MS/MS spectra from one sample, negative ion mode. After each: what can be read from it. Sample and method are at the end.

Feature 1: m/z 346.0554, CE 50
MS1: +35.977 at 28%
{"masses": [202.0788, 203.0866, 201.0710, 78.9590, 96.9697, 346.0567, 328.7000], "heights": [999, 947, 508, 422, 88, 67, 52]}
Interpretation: Best ion formula, uncertain: C10H13N5O7P-. Much of the strong signal is not assigned to this ion. RT 6.3 min.

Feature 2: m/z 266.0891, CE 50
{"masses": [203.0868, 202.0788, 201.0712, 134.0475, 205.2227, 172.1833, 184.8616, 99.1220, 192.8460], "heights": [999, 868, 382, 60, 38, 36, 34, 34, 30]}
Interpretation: Best ion formula, uncertain: C10H12N5O4-. Much of the strong signal is not assigned to this ion. RT 6.2 min.

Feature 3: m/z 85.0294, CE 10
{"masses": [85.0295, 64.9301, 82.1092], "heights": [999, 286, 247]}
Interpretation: Composition C4H5O2-; not identified further. May be an in-source fragment. The spectrum may be mixed. RT 6.2 min.

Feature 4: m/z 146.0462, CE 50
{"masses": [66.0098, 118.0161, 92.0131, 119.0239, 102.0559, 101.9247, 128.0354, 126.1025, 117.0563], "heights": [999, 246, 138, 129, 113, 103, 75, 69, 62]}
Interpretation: Fragments with one fitting formula: 128.0354 C5H6NO3-, 102.0559 C4H8NO2-. The spectrum may be mixed. RT 6.3 min.

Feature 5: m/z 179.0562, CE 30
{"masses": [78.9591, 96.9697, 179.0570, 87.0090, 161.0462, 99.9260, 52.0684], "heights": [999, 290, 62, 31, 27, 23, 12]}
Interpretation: Best ion formula, uncertain: C6H11O6-. Much of the strong signal is not assigned to this ion. The spectrum may be mixed. RT 6.1 min.

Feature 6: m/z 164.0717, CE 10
{"masses": [164.0718, 147.0457, 114.9915], "heights": [999, 238, 165], "annotation": ["precursor", "C9H7O2- loss of NH3", ""]}
Interpretation: Likely formula C9H11NO2 ([M-H]-, ion C9H10NO2-). A better scan would help confirm this. Confidence 0.85. RT 6.2 min.
Possible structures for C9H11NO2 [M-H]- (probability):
- 4-(2-aminocyclopropyl)benzene-1,3-diol, NC1CC1c1ccc(O)cc1O 6%
- Phenylalanine, NC(Cc1ccccc1)C(=O)O 4%
- other 90%

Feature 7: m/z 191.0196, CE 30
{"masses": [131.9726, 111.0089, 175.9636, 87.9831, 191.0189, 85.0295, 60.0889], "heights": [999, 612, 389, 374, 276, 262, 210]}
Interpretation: Composition C6H7O7-; not identified further. Much of the strong signal is not assigned to this ion. The spectrum may be mixed. RT 6.2 min.

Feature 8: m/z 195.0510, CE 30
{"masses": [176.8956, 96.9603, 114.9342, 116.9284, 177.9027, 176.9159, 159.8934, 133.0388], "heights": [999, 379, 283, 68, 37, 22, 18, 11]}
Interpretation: Best ion formula, uncertain: C6H11O7-. The call may need more than this one scan. RT 6.1 min.

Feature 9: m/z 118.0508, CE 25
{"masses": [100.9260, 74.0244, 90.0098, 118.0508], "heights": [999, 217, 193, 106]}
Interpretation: Composition C4H8NO3-; not identified further. The spectrum may be mixed. RT 6.2 min.

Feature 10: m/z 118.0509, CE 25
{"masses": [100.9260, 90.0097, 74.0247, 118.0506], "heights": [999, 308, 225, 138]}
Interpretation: Composition C4H8NO3-; not identified further. The spectrum may be mixed. RT 6.1 min.

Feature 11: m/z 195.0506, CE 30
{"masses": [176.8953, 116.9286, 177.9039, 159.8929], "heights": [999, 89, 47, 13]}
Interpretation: Best ion formula, uncertain: C6H11O7-. RT 6.2 min.

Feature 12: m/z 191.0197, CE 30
{"masses": [111.0089, 87.0089, 191.0203, 85.0299, 131.9734, 87.9829, 173.0092, 175.9616, 157.8080, 59.0141], "heights": [999, 421, 271, 255, 165, 75, 60, 55, 54, 52], "annotation": ["C5H3O3- loss of CH4O4", "C3H3O3-", "precursor", "C4H5O2-", "", "", "C6H5O6- loss of H2O", "", "", "C2H3O2- acetate or sugar cross-ring ion"]}
Interpretation: [M-H]- of C6H8O7, probably Citric acid, O=C(O)CC(O)(CC(=O)O)C(=O)O. Confidence 0.72. RT 6.1 min.
Possible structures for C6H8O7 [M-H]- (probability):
- Citric acid, O=C(O)CC(O)(CC(=O)O)C(=O)O 72%
- other 28%

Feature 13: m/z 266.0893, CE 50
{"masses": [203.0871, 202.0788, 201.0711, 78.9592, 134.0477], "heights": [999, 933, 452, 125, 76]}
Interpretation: Best ion formula, uncertain: C10H12N5O4-. Much of the strong signal is not assigned to this ion. RT 6.1 min.

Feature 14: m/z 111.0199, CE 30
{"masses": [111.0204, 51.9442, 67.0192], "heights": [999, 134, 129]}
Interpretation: Composition C4H3N2O2-; not identified further. A better scan would help confirm this. The spectrum may be mixed. RT 6.1 min.

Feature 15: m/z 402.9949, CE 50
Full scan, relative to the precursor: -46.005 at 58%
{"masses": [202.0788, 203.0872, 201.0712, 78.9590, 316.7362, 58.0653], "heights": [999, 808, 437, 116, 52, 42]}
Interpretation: Composition C9H13N2O12P2-; not identified further. A better scan would help confirm this. Much of the strong signal is not assigned to this ion. RT 6.1 min.

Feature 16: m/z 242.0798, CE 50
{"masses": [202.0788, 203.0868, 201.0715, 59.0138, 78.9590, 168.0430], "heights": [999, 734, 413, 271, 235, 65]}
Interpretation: Best ion formula, uncertain: C7H17NO6P-. The call may need more than this one scan. Much of the strong signal is not assigned to this ion. RT 6.1 min.

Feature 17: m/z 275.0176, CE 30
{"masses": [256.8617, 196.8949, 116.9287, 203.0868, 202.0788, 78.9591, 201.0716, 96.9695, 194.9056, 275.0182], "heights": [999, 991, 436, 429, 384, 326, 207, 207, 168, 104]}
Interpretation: Likely formula C6H13O10P ([M-H]-, ion C6H12O10P-). Much of the strong signal is not assigned to this ion. The spectrum may be mixed. RT 6.2 min.

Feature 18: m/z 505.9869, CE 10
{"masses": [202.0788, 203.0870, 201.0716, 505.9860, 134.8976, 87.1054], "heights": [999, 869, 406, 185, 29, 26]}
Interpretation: Reads as copper adduct ion (CuC13H18N3O12Cl-). Confidence 0.57. RT 6.2 min.

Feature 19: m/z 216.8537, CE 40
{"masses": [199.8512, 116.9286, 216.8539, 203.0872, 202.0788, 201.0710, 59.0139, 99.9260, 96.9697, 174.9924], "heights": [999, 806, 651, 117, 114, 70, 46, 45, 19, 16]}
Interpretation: Reads as inorganic or metal-containing ion. A better scan would help confirm this. Confidence 0.78. RT 6.2 min.

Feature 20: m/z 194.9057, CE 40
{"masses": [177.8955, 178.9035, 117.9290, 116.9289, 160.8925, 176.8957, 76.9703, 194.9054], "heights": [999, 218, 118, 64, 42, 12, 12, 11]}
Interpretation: Reads as inorganic or metal-containing ion. Confidence 0.80. RT 6.1 min.

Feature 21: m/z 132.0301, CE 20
{"masses": [132.0308, 115.0040, 88.0408, 71.8916], "heights": [999, 617, 424, 169], "annotation": ["precursor", "C4H3O4- loss of NH3", "C3H6NO2- loss of CO2", ""]}
Interpretation: [M-H]- of C4H7NO4; a weak lead is Aspartic acid, NC(CC(=O)O)C(=O)O or something close to it. Confidence 0.52. RT 6.3 min.
Possible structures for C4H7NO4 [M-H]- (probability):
- Aspartic acid, NC(CC(=O)O)C(=O)O 43%
- Iminodiacetic acid, O=C(O)CNCC(=O)O 9%
- other 48%

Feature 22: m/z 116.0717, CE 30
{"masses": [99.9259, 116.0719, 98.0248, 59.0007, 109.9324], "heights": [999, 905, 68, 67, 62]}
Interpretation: Best ion formula, uncertain: C5H10NO2-. RT 6.3 min.

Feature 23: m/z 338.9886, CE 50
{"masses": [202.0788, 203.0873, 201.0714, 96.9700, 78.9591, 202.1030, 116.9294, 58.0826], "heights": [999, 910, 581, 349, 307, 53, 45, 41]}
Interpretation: Best ion formula, uncertain: C6H13O12P2-. Much of the strong signal is not assigned to this ion. RT 6.2 min.

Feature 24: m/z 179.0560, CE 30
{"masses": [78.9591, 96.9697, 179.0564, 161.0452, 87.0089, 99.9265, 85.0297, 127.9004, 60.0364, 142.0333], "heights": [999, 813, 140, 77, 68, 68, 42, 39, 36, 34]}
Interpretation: Best ion formula, uncertain: C6H11O6-. Much of the strong signal is not assigned to this ion. The spectrum may be mixed. RT 6.2 min.

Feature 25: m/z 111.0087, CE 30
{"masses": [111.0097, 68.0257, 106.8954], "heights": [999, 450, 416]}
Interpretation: Composition C5H3O3-; not identified further. A better scan would help confirm this. The spectrum may be mixed. RT 6.2 min.

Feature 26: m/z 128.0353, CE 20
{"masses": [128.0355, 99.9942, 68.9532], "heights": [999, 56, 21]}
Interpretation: Best ion formula, uncertain: C5H6NO3-. Another ion of the same compound would help confirm this. RT 6.2 min.

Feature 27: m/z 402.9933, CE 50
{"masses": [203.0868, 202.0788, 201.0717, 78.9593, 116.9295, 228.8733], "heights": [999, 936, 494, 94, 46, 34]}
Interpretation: Composition C9H13N2O12P2-; not identified further. A better scan would help confirm this. Much of the strong signal is not assigned to this ion. RT 6.2 min.

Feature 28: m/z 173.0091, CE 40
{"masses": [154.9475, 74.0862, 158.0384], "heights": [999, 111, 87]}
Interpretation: Best ion formula, uncertain: C6H5O6-. Much of the strong signal is not assigned to this ion. RT 6.3 min.

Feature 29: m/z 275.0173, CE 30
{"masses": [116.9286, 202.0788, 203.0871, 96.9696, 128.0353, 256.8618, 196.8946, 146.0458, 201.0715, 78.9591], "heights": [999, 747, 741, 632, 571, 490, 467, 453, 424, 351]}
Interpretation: Composition C6H12O10P-; not identified further. A better scan would help confirm this. Much of the strong signal is not assigned to this ion. The spectrum may be mixed. RT 6.2 min.

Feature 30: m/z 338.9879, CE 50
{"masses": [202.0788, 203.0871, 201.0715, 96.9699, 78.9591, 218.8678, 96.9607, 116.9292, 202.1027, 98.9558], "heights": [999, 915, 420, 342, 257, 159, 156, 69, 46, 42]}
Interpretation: Best ion formula, uncertain: C6H13O12P2-. Much of the strong signal is not assigned to this ion. RT 6.1 min.

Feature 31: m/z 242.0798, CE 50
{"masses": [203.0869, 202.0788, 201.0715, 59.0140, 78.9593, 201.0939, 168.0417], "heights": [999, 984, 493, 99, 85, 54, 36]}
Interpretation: Best ion formula, uncertain: C7H17NO6P-. The call may need more than this one scan. Much of the strong signal is not assigned to this ion. RT 6.2 min.

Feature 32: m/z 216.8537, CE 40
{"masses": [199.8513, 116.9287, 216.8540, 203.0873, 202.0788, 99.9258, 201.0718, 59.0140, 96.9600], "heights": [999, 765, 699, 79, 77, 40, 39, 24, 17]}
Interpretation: Reads as inorganic or metal-containing ion. Confidence 0.80. RT 6.1 min.

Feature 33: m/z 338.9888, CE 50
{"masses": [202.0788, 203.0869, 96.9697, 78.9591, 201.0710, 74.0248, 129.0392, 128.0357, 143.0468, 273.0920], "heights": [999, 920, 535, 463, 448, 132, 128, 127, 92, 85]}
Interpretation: Best ion formula, uncertain: C6H13O12P2-. Much of the strong signal is not assigned to this ion. The spectrum may be mixed. RT 6.3 min.

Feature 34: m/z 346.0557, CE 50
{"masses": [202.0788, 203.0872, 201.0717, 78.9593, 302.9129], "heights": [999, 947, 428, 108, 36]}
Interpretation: Best ion formula, uncertain: C10H13N5O7P-. Much of the strong signal is not assigned to this ion. RT 6.2 min.

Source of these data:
Instrument: Thermo Orbitrap Exploris 120
Run details: run type: pooled QC; chromatography: HILIC; Atlantis Premier BEH Z-HILIC Column (2.1 × 100 mm, 1.7 μm); material: Colon
Project: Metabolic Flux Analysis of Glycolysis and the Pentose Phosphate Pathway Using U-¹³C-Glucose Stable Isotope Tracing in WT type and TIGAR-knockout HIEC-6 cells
